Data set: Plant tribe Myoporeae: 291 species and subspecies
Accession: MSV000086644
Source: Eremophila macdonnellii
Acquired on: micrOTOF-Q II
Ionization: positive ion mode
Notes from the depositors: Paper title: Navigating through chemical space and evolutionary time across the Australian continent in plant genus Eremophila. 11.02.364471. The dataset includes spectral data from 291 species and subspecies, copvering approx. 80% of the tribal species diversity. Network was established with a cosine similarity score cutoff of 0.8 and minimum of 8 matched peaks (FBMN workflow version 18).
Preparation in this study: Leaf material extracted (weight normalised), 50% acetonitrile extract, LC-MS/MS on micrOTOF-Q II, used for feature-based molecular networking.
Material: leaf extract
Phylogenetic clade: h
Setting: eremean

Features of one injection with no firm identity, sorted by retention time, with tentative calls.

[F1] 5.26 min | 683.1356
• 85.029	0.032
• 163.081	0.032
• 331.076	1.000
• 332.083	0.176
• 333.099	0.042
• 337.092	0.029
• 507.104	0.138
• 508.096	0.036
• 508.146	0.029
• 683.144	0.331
Best ion formula, uncertain: C29H31O19+. This scan alone may not settle the call.
Candidates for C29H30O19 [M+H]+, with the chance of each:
- Tricin 7-diglucuronoside, COc1cc(-c2cc(=O)c3c(O)cc(OC4OC(C(=O)O)C(O)C(O)C4OC4OC(C(=O)O)C(O)C(O)C4O)cc3o2)cc(OC)c1O: 8%
- O=C(O)C1OC(OC(=O)C2OC(Oc3cc(O)c4c(=O)cc(-c5cc(O)c(O)c(CCO)c5)oc4c3)C(O)C(O)C2O)C(O)C(O)C1O: 4%
- not listed: 88%

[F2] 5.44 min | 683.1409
• 331.080	1.000 = C17H15O7+
• 332.086	0.179
• 333.085	0.029
• 507.116	0.076
• 508.132	0.022
• 683.145	0.360 = precursor
Best ion formula, uncertain: C29H31O19+. This scan alone may not settle the call.

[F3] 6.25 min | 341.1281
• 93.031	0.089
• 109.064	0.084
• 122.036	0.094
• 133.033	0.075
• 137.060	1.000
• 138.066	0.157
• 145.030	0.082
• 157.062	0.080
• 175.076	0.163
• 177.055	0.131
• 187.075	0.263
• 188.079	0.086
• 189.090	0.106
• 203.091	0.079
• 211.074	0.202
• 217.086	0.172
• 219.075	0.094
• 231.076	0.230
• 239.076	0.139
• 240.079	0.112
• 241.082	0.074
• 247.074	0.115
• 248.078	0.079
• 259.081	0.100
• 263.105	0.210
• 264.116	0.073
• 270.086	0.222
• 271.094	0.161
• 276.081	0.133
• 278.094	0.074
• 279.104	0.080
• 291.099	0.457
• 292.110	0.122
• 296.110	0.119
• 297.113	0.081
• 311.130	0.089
Likely metal adduct ion.

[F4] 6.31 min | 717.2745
• 137.060	0.406 = C8H9O2+
• 153.049	0.075
• 175.076	0.691 = C11H11O2+
• 176.071	0.069
• 187.076	0.116 = C12H11O2+
• 189.092	0.131 = C12H13O2+
• 205.086	0.731 = C12H13O3+
• 206.087	0.159
• 217.083	0.079 = C13H13O3+
• 235.095	1.000 = C13H15O4+
• 236.101	0.104
• 270.087	0.041
• 271.092	0.071
• 278.008	0.036
• 291.116	0.035
• 311.129	0.083 = C19H19O4+
• 323.121	0.144
• 341.136	0.407
• 342.133	0.050
• 401.163	0.036
C36H45O15+; most likely C36H44O15 as [M+H]+. No structure assigned.

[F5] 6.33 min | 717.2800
• 137.060	0.283 = C8H9O2+
• 153.051	0.070
• 163.069	0.058
• 175.074	0.783 = C11H11O2+
• 176.078	0.057
• 177.091	0.034
• 187.076	0.226 = C12H11O2+
• 189.088	0.081
• 190.104	0.037
• 205.087	0.730 = C12H13O3+
• 206.091	0.051
• 217.083	0.069
• 235.098	1.000 = C13H15O4+
• 236.098	0.163
• 271.097	0.032
• 279.101	0.045 = C18H15O3+
• 291.102	0.059 = C19H15O3+
• 311.125	0.100 = C19H19O4+
• 311.173	0.039
• 323.133	0.125 = C13H23O9+
• 341.137	0.242 = C20H21O5+
• 342.140	0.087
• 617.534	0.032
C36H45O15+; most likely C36H44O15 as [M+H]+. No structure assigned. This scan alone may not settle the call.

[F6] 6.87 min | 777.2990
• 137.058	0.144 = C8H9O2+
• 167.066	0.130
• 175.074	0.307 = C11H11O2+
• 205.084	0.739 = C12H13O3+
• 206.089	0.120
• 217.082	0.104
• 235.098	1.000 = C13H15O4+
• 236.101	0.157
• 247.093	0.058
• 265.107	0.923 = C14H17O5+
• 266.109	0.193
• 300.095	0.113
• 321.117	0.048 = C13H21O9+
• 339.136	0.062 = C24H19O2+
• 353.136	0.129
• 371.149	0.930 = C21H23O6+
• 372.152	0.179
• 389.172	0.121 = C25H25O4+
• 563.845	0.049
• 735.742	0.053
Best ion formula, uncertain: C38H49O17+.

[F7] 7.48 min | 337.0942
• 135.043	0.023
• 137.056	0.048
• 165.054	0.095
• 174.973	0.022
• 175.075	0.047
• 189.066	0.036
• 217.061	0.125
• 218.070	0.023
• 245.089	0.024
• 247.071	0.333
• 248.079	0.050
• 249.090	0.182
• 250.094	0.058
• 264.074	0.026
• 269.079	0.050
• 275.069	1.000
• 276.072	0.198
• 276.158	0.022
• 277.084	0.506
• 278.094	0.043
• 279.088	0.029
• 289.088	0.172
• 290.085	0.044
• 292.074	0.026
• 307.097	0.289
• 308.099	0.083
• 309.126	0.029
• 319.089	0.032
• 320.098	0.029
Likely metal adduct ion.

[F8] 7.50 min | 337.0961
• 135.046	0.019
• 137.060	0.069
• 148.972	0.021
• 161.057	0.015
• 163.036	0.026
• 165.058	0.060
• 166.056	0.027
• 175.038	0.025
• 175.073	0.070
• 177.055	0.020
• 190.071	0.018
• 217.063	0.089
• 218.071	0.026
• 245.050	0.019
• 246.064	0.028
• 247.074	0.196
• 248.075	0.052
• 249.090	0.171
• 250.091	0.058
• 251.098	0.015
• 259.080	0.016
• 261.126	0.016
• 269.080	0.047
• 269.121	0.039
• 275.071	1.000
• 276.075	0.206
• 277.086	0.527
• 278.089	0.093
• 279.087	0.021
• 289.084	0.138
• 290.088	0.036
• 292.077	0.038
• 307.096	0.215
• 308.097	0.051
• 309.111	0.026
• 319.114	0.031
Likely metal adduct ion.

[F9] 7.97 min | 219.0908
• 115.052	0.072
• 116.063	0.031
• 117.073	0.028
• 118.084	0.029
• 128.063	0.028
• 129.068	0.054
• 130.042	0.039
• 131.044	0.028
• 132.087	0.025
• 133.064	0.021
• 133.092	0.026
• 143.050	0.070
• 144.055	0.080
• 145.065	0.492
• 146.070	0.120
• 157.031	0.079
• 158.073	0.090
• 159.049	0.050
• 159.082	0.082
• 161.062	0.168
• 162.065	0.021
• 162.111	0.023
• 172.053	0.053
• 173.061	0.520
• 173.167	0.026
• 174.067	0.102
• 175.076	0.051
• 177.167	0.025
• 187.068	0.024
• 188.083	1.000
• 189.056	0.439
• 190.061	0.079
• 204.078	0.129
Reads as calcium adduct ion (CaC8H19O4+).

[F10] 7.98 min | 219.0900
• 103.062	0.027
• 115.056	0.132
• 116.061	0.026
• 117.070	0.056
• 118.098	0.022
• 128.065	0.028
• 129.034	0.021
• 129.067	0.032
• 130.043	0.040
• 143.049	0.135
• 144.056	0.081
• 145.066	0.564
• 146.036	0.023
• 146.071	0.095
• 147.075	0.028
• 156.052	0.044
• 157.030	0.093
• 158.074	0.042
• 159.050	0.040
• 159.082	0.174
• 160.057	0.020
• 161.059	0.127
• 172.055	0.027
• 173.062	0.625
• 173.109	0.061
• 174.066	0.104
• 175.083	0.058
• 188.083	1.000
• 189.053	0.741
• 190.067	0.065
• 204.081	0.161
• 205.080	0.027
Reads as calcium adduct ion (CaC8H19O4+).

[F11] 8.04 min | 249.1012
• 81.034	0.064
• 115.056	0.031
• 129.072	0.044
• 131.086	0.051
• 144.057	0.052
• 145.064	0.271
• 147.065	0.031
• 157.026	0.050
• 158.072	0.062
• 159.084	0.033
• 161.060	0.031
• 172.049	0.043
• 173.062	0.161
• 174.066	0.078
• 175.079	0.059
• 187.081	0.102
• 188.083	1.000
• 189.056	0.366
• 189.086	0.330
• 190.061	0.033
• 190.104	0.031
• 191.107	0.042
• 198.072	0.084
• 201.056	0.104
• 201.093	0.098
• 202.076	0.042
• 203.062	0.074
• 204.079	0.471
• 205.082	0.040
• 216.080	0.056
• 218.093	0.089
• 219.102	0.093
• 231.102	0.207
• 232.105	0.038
Reads as calcium adduct ion (CaC12H19NO2+).

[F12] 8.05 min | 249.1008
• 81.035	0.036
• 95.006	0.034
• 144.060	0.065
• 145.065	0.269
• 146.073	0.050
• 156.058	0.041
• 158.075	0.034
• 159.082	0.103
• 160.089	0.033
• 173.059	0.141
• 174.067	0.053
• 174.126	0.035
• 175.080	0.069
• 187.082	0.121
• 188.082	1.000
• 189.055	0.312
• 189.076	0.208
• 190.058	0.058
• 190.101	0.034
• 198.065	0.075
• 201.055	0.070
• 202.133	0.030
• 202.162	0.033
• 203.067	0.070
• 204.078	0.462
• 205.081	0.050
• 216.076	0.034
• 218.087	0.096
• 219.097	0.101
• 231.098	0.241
Reads as calcium adduct ion (CaC12H19NO2+).

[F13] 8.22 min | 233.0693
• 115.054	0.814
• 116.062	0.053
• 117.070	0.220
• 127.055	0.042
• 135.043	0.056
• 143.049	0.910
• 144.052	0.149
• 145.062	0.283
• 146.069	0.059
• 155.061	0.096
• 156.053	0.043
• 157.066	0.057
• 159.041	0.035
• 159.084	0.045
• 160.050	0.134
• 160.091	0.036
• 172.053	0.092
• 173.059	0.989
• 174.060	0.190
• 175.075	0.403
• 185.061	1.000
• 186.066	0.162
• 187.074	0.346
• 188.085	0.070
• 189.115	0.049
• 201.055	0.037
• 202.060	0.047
Reads as calcium adduct ion (CaC8H17O5+).

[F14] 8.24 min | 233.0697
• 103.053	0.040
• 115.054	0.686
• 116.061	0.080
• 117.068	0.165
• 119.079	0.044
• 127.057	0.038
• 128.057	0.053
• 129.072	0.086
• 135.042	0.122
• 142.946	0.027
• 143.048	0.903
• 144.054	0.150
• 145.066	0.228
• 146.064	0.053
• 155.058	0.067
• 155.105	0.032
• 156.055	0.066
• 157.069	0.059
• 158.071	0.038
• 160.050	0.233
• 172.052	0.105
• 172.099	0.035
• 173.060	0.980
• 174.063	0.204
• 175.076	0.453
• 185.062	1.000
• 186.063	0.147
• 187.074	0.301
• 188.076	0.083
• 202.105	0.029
Reads as calcium adduct ion (CaC8H17O5+).

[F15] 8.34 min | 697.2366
• 81.036	0.048
• 93.069	0.085 = C7H9+
• 99.044	0.047 = C5H7O2+
• 121.065	0.120 = C8H9O+
• 127.039	0.039
• 131.050	0.157 = C9H7O+
• 137.060	0.093 = C8H9O2+
• 149.059	0.970 = C9H9O2+
• 150.066	0.071
• 151.068	0.054
• 165.056	0.095 = C9H9O3+
• 167.070	1.000 = C9H11O3+
• 168.075	0.102
• 169.082	0.043
• 175.075	0.059 = C11H11O2+
• 179.069	0.041 = C10H11O3+
• 187.075	0.037
• 203.071	0.129 = C12H11O3+
• 205.083	0.047 = C12H13O3+
• 215.065	0.033
• 233.083	0.128 = C13H13O4+
• 235.102	0.039
• 236.093	0.033
• 245.089	0.039
• 263.091	0.104 = C14H15O5+
• 273.107	0.036
• 275.094	0.077
• 293.106	0.116
• 299.095	0.035
• 311.113	0.214 = C15H19O7+
• 312.124	0.036
• 351.124	0.077
• 369.132	0.107 = C21H21O6+
• 370.126	0.042
• 385.131	0.107
• 535.194	0.045 = C30H31O9+
Best ion formula, uncertain: C32H41O17+.

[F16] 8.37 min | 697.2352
• 81.036	0.022
• 93.072	0.041 = C7H9+
• 99.044	0.059 = C5H7O2+
• 121.064	0.178 = C8H9O+
• 127.043	0.049
• 131.051	0.159
• 133.066	0.035
• 137.060	0.063 = C8H9O2+
• 145.045	0.029
• 149.060	0.956 = C9H9O2+
• 150.065	0.120
• 165.054	0.088 = C9H9O3+
• 167.070	1.000 = C9H11O3+
• 168.072	0.123
• 175.076	0.061 = C11H11O2+
• 191.073	0.026
• 203.073	0.097
• 205.082	0.059
• 217.082	0.035
• 219.100	0.038
• 229.111	0.024
• 233.080	0.134 = C13H13O4+
• 235.097	0.065 = C13H15O4+
• 263.091	0.112 = C14H15O5+
• 275.090	0.023
• 293.110	0.062
• 311.112	0.194 = C15H19O7+
• 312.114	0.037
• 339.128	0.024
• 351.122	0.054 = C21H19O5+
• 369.129	0.097
• 370.139	0.029
• 385.128	0.116 = C21H21O7+
• 386.134	0.027
• 535.191	0.045
• 536.193	0.035
Best ion formula, uncertain: C32H41O17+.
